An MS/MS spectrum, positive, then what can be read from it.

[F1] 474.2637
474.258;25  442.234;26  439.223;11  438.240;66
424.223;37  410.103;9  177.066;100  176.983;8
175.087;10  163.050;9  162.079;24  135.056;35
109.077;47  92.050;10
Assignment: Mass differences fit 2 H2O to 438.240. C25H36N3O6+; most likely C25H35N3O6 as [M+H]+. No structure assigned. Estimated probability 0.86. Elutes at 35.5 min.

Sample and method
Organism: Streptomyces coelicolor
Acquired on: Diones UltiMate 3000
Preparation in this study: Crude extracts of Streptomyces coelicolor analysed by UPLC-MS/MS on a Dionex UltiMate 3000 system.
Study: Streptomyces data August 2019
Repository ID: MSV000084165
